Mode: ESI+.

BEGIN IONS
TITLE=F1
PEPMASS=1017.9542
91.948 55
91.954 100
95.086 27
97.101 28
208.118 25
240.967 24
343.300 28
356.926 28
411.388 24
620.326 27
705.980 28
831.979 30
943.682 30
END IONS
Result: The ion is C64H125N2O6+. This ion alone may not settle the call. Much of the strong signal is not assigned to this ion. Retention 1342 s. CE 27.5.

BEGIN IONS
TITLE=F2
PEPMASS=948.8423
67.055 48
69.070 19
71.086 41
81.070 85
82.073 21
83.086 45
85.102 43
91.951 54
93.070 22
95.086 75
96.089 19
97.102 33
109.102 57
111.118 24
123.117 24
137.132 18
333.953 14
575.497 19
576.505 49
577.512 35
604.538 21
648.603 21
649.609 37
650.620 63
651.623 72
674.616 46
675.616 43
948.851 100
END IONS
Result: Small ions: 123.117 C9H15+, 111.118 C8H15+, 109.102 C8H13+, 97.102 C7H13+, 95.086 C7H11+, 93.070 C7H9+, 85.102 C6H13+, 83.086 C6H11+, 81.070 C6H9+, 71.086 C5H11+, 69.070 C5H9+, 67.055 C5H7+. No confident formula. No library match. The spectrum may be mixed. Retention 1312 s. CE 27.5.

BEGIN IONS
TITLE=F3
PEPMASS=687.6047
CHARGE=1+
57.070 51 C4H9+
67.055 53 C5H7+
69.070 46 C5H9+
71.086 34 C5H11+
81.070 47 C6H9+
83.086 45 C6H11+
85.101 45 C6H13+
91.953 67
95.086 54 C7H11+
97.101 37 C7H13+
109.102 50 C8H13+
123.118 43 C9H15+
135.116 22 C10H15+
305.246 56
626.064 21
687.614 100 C46H80NaO2+ precursor
END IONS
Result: The ion is C46H80NaO2+. Likely class: Steroids and steroid derivatives. This ion alone may not settle the call. Retention 1323 s. CE 27.5.

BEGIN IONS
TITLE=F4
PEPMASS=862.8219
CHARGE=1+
71.086 100 C5H11+
85.102 61 C6H13+
91.949 35
91.954 34
157.082 15
160.809 15
245.924 17
563.792 19
565.558 34 C37H73O3+
END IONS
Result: Tentative composition C55H108NO5+. Retention 1308 s. CE 27.5.

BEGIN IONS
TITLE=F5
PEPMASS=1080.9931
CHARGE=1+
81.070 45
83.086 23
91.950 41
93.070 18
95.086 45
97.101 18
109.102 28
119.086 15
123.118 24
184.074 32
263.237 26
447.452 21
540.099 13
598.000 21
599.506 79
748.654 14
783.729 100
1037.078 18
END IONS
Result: Small ions: 123.118 C9H15+, 119.086 C9H11+, 109.102 C8H13+, 97.101 C7H13+, 95.086 C7H11+, 93.070 C7H9+, 83.086 C6H11+, 81.070 C6H9+. No confident formula. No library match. Retention 1345 s. CE 27.5.

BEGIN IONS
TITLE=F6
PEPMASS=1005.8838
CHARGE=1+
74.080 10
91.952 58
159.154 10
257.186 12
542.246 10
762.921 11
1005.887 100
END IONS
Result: The ion is C64H118NaO6+. This ion alone may not settle the call. Retention 1332 s. CE 27.5.

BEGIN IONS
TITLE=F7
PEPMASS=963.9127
67.055 20 C5H7+
69.070 47 C5H9+
71.086 40 C5H11+
81.070 38 C6H9+
83.086 53 C6H11+
85.102 47 C6H13+
91.948 44
91.954 29
95.086 75 C7H11+
97.102 55 C7H13+
109.101 44 C8H13+
111.117 34 C8H15+
137.133 23 C10H17+
145.925 15
239.238 18 C16H31O+
298.785 18
431.503 16
464.732 17
578.521 21
605.547 44 C34H73N2O6+
606.552 38 C38H72NO4+
634.587 28
636.603 32
662.619 36
663.627 27 C43H83O4+
664.627 46 C42H82NO4+
689.651 22 C45H85O4+
690.647 100 C44H84NO4+
END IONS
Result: Tentative composition C60H119N2O6+. This ion alone may not settle the call. Retention 1329 s. CE 27.5.

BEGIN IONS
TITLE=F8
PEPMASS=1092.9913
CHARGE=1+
79.055 36 C6H7+
81.070 100 C6H9+
83.086 65 C6H11+
85.931 37
91.949 98
91.955 65
93.070 34 C7H9+
95.086 98 C7H11+
121.102 51 C9H13+
133.102 38 C10H13+
135.117 56 C10H15+
263.307 41
363.352 38
374.689 35
597.489 63
604.871 40
703.279 41
795.715 67
797.738 78 C53H97O4+
END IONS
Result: Tentative composition C71H130NO6+. Retention 1342 s. CE 27.5.

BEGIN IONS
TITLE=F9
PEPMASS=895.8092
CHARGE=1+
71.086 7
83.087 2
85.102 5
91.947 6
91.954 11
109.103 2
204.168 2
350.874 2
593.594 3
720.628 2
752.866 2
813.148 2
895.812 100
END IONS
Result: Tentative composition C57H108NaO5+. This ion alone may not settle the call. Retention 1322 s. CE 27.5.

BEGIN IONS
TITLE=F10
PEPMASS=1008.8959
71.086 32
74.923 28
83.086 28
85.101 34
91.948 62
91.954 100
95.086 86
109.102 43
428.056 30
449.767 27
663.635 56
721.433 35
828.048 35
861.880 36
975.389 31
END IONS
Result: Tentative composition C65H118NO6+. Retention 1309 s. CE 27.5.

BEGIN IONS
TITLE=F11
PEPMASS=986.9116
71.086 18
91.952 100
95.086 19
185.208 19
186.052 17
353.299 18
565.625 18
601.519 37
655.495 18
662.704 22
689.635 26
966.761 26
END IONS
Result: The ion is C63H120NO6+. Much of the strong signal is not assigned to this ion. Retention 1335 s. CE 27.5.

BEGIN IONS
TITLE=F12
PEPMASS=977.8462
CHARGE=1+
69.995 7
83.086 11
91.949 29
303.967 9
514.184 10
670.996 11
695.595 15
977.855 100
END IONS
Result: The ion is C62H114NaO6+. This ion alone may not settle the call. Retention 1312 s. CE 27.5.

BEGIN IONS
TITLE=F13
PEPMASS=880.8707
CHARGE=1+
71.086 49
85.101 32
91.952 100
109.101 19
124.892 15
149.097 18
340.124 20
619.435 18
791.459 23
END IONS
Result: Small ions: 109.101 C8H13+, 85.101 C6H13+, 71.086 C5H11+. No confident formula. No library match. Retention 1343 s. CE 27.5.

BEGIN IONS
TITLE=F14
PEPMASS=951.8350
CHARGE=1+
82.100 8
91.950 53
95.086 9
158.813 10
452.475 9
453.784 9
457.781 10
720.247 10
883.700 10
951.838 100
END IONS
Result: The ion is C60H112NaO6+. This ion alone may not settle the call. Retention 1309 s. CE 27.5.

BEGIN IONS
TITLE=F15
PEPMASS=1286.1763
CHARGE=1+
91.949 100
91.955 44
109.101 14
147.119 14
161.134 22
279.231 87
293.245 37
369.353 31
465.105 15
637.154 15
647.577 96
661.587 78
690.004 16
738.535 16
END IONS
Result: Small ions: 161.134 C12H17+, 109.101 C8H13+. No confident formula. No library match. Retention 1325 s. CE 27.5.

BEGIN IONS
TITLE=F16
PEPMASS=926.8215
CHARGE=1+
67.054 24 C5H7+
69.070 60 C5H9+
71.086 42 C5H11+
81.070 47 C6H9+
83.086 54 C6H11+
85.102 37 C6H13+
91.949 59
95.086 55 C7H11+
97.102 56 C7H13+
111.117 47 C8H15+
273.870 33
273.910 31
375.798 30
926.821 100 C57H109NNaO6+ precursor
END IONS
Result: Tentative composition C57H109NNaO6+. This ion alone may not settle the call. Retention 1312 s. CE 27.5.

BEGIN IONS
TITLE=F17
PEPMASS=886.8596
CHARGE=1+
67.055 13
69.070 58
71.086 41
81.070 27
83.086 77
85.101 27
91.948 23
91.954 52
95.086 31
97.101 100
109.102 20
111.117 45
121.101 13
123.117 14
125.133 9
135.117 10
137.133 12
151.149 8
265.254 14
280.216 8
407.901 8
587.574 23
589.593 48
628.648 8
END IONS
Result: Small ions: 151.149 C11H19+, 137.133 C10H17+, 135.117 C10H15+, 125.133 C9H17+, 123.117 C9H15+, 111.117 C8H15+, 109.102 C8H13+, 97.101 C7H13+, 95.086 C7H11+, 85.101 C6H13+, 83.086 C6H11+, 81.070 C6H9+, 71.086 C5H11+, 69.070 C5H9+, 67.055 C5H7+. No confident formula. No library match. Retention 1325 s. CE 27.5.

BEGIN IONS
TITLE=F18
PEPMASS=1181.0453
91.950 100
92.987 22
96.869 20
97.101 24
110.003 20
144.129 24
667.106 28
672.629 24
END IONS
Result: Tentative composition C75H138NO8+. A better scan would help confirm this. Much of the strong signal is not assigned to this ion. Retention 1312 s. CE 27.5.

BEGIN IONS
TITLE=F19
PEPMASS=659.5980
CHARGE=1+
57.068 8
57.070 52 C4H9+
67.055 48 C5H7+
69.070 37 C5H9+
71.086 50 C5H11+
81.070 89 C6H9+
83.086 34 C6H11+
85.101 42 C6H13+
87.097 8
89.959 7
91.895 9
91.952 50
92.121 9
93.070 13 C7H9+
95.086 100 C7H11+
97.101 39 C7H13+
109.102 48 C8H13+
111.117 11 C8H15+
121.101 16 C9H13+
123.117 43 C9H15+
137.133 11 C10H17+
149.133 18 C11H17+
151.149 10 C11H19+
263.238 18 C18H31O+
309.373 11
659.595 79 C43H79O4+ precursor
END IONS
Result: Tentative composition C43H79O4+. Retention 1306 s. CE 27.5.

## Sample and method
Sample origin: Mus musculus
Acquired on: Thermo Q Exactive Orbitrap
Sample: medium: control diet; material: blood plasma; treatment: dimethyl fumarate; diet: ctrl; sample source: Plasma; chromatography: Reversed phase; Thermo Acclaim C30 (150 x 2.1mm,3um)
Project: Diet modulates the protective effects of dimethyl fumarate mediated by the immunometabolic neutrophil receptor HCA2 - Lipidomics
